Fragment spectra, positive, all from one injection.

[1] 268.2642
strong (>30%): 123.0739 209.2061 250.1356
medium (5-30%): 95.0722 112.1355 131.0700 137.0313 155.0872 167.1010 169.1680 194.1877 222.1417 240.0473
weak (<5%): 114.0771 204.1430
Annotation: Tentative composition C17H34NO+. A better scan would help confirm this. Some main peaks are unassigned, so the spectrum may be mixed. Eluted at 7.0 min.

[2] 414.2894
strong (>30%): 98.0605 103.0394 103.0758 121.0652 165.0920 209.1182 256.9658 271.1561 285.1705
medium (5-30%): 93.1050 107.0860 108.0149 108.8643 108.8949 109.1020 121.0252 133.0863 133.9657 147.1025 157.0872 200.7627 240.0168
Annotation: Small ions: 157.0872 C8H13O3+, 147.1025 C7H15O3+, 133.0863 C6H13O3+, 121.0652 C8H9O+, 109.1020 C8H13+, 107.0860 C8H11+, 103.0758 C5H11O2+, 103.0394 C4H7O3+, 98.0605 C5H8NO+. Often a marker: 133.0863 (polyethylene glycol unit); isomers are possible. Eluted at 7.0 min.

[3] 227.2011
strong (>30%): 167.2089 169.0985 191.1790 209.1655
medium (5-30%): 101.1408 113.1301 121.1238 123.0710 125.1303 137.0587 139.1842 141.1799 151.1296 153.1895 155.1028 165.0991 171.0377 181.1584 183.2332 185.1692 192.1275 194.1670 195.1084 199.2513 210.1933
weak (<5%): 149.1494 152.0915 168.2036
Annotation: Ion formula C14H27O2+; adduct and structure open. A better scan would help confirm this. Some main peaks are unassigned, so the spectrum may be mixed. Eluted at 7.0 min.

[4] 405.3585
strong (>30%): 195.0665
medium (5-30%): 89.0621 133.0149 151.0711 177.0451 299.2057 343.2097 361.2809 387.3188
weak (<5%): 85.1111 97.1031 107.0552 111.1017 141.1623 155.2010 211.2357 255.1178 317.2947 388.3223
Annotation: Ion formula C23H49O5+; adduct and structure open. A better scan would help confirm this. Eluted at 7.0 min.

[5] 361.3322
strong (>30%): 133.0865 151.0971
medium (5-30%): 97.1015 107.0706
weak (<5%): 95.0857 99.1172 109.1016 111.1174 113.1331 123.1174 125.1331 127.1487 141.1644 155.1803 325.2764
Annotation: [M+H]+ of C21H44O4; a weak lead is 2-[2-(2-pentadecoxyethoxy)ethoxy]ethanol, CCCCCCCCCCCCCCCOCCOCCOCCO or something close to it. Likely class: Organooxygen compounds. Eluted at 7.1 min.
Peaks:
- 151.0971 = C6H15O4+
- 107.0706 = C4H11O3+
- 97.1015 = C7H13+
Ranked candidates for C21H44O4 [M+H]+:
- 2-[2-(2-pentadecoxyethoxy)ethoxy]ethanol, CCCCCCCCCCCCCCCOCCOCCOCCO 0.40
- none of these 0.60

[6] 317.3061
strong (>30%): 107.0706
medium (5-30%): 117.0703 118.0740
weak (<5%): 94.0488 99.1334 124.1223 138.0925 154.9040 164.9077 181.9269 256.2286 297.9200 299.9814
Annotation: Ion formula C19H41O3+; adduct and structure open. A better scan would help confirm this. Eluted at 7.1 min.
Peaks:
- 107.0706 = C4H11O3+

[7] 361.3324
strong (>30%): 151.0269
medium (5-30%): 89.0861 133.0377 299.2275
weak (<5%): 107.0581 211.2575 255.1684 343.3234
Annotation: Ion formula C21H45O4+; adduct and structure open. A better scan would help confirm this. Some main peaks are unassigned, so the spectrum may be mixed. Eluted at 7.2 min.

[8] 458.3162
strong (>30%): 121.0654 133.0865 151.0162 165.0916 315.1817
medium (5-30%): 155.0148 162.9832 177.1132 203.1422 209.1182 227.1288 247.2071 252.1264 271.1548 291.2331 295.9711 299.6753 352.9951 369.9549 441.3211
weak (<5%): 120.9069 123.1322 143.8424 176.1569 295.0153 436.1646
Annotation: Small ions: 133.0865 C6H13O3+, 121.0654 C8H9O+. Often a marker: 133.0865 (polyethylene glycol unit); isomers are possible. Eluted at 7.2 min.

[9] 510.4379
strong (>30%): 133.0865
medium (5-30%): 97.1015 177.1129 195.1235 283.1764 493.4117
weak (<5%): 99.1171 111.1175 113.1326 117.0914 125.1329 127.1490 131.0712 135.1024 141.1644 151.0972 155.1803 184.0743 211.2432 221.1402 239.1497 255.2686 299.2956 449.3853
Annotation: [M+NH4]+ of C27H56O7; a weak lead is CCCCCCCCCCCCCCCOCCOCCOCCOCCOCCOCCO or something close to it. Likely class: Organooxygen compounds. Eluted at 7.2 min.
Peaks:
- 493.4117 = C27H57O7+ loss of NH3
- 283.1764 = C12H27O7+
- 239.1497 = C10H23O6+
- 195.1235 = C8H19O5+
- 117.0914 = C6H13O2+
- 111.1175 = C8H15+
- 97.1015 = C7H13+
Ranked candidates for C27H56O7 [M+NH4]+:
- CCCCCCCCCCCCCCCOCCOCCOCCOCCOCCOCCO 0.27
- none of these 0.73

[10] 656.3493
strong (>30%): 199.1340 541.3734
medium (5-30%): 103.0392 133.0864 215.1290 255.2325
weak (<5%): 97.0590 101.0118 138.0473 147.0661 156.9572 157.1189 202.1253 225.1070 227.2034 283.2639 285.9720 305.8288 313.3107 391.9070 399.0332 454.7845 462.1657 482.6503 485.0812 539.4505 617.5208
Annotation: Small ions: 133.0864 C6H13O3+, 103.0392 C4H7O3+. Often a marker: 133.0864 (polyethylene glycol unit); isomers are possible. Eluted at 7.4 min.

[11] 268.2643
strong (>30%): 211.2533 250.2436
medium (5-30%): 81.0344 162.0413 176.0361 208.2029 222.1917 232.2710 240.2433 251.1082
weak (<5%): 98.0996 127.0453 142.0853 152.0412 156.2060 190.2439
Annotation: Tentative composition C17H34NO+. A better scan would help confirm this. Some main peaks are unassigned, so the spectrum may be mixed. Eluted at 7.5 min.

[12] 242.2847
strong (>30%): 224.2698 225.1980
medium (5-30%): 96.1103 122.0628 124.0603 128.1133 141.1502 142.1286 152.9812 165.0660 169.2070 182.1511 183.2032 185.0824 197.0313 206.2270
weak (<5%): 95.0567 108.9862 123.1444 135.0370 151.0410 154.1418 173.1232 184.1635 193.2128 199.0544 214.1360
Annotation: Tentative composition C16H36N+. Some main peaks are unassigned, so the spectrum may be mixed. Eluted at 7.6 min.

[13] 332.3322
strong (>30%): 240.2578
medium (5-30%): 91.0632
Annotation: Tentative composition C23H42N+. Some main peaks are unassigned, so the spectrum may be mixed. Eluted at 7.7 min.

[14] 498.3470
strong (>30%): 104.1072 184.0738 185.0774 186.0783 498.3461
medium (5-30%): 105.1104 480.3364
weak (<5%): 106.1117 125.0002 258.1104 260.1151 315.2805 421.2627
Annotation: Tentative composition C24H51NO7P+. What was isolated is the M+2 isotope of that ion. Eluted at 7.7 min.

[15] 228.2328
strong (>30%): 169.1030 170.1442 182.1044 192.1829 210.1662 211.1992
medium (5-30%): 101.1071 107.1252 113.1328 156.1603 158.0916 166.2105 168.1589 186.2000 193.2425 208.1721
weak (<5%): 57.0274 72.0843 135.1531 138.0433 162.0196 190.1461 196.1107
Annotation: Tentative composition C14H30NO+. A better scan would help confirm this. Some main peaks are unassigned, so the spectrum may be mixed. Eluted at 7.7 min.

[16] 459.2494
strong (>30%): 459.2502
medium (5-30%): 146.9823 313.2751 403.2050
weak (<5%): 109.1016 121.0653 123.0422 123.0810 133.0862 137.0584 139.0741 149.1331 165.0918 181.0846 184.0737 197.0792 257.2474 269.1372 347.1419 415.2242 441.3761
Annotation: Ion C21H41NaO7P+, likely [M+Na]+ of C21H41O7P; structure open. Likely class: Glycerophospholipids. Eluted at 7.8 min.
Peaks:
- 459.2502 = C21H41NaO7P+ (precursor)
- 415.2242 = C19H37NaO6P+ loss of C2H4O
- 313.2751 = C19H37O3+
- 146.9823 = C2H5NaO4P+
- 133.0862 = C6H13O3+
Ranked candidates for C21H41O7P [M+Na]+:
- C=COP(=O)(O)OCC(O)COC(=O)CCCCCCCCCCCCCCC 0.25
- CCCCCCCCCCCCCCCC(=O)OCC(O)COP1(=O)OCCO1 (in silico) 0.10
- none of these 0.65

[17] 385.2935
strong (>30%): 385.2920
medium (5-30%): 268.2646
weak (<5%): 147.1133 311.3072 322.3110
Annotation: Ion formula C20H42NaO5+; adduct and structure open. Another ion of the same compound would help confirm this. Eluted at 7.8 min.

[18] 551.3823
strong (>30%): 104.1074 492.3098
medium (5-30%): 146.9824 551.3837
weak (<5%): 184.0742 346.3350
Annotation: Tentative composition C32H52N2NaO4+. Another ion of the same compound would help confirm this. Eluted at 7.8 min.
Peaks:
- 551.3837 = C32H52N2NaO4+ (precursor)
- 492.3098 = C29H43NNaO4+ loss of C3H9N
- 184.0742 = C10H11NNaO+
- 104.1074 = C5H14NO+

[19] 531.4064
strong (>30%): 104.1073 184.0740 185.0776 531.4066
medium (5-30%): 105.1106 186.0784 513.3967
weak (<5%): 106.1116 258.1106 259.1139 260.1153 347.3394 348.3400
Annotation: Neutral losses: H2O to 513.3967. Small ions: 104.1073 C5H14NO+. Often a marker: 104.1073 (choline); isomers are possible. Eluted at 7.9 min.

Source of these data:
Organism: Homo sapiens
Instrument: LTQ Orbitrap Velos
Sample metadata: strain: HEK293T-ACE2; time: 24 h; material: cells; treatment: mock infection
Dataset: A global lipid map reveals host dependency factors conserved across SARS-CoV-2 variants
